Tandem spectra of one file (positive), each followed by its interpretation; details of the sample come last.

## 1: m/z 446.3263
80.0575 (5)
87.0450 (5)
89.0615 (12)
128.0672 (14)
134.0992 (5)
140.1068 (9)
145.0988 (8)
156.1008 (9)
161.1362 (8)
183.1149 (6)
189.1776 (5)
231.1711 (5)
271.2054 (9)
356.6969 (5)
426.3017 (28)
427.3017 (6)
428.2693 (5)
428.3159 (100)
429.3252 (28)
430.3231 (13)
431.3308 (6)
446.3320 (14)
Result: Ion formula C27H44NO4+; adduct and structure open. A better scan would help confirm this. Observed at 3.9 min.
Peak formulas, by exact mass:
- m/z 140.1068 C8H14NO+
- m/z 156.1008 C8H14NO2+
- m/z 271.2054 C19H27O+ (C8H17NO3 lost)
- m/z 428.3159 C27H42NO3+ (H2O lost)
- m/z 429.3252 C27H43NO3+•

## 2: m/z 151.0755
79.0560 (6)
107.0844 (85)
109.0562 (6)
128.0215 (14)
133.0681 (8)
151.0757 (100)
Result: Ion C9H11O2+, likely [M+H]+ of C9H10O2; structure open. A better scan would help confirm this. Observed at 3.9 min.
Peak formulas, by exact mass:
- m/z 107.0844 C8H11+ (CO2 lost)
- m/z 151.0757 precursor
Possible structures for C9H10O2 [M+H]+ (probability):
- 3,4-Dimethylbenzoic acid, Cc1ccc(C(=O)O)cc1C, p=0.19
- Hydrocinnamic acid, O=C(O)CCc1ccccc1, p=0.08
- 3,5-dimethylbenzoic acid, Cc1cc(C)cc(C(=O)O)c1, p=0.07
- 2,3-dimethylbenzoic acid, Cc1cccc(C(=O)O)c1C, p=0.06
- 2,4-dimethylbenzoic acid, Cc1ccc(C(=O)O)c(C)c1, p=0.04
- not listed, p=0.56

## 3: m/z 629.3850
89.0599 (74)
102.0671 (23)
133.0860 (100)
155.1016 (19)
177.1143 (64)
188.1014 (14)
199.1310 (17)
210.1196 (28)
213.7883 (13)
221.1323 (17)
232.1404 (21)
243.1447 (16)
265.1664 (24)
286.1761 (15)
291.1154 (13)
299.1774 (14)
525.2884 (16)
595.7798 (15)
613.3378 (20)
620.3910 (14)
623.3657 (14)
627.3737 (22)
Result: Low-mass fragments fit 89.0599 C4H9O2+. Observed at 3.9 min.

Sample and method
Species: Homo sapiens
Instrument: maXis
Preparation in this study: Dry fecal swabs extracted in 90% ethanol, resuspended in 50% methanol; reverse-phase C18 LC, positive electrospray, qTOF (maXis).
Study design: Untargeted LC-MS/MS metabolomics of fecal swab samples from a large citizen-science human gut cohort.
Clinical group: unhealthy (not otherwise specified)
Extract: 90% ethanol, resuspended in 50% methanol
Material: feces
Study: AmericanGut3K dataset
Tags: Fecal
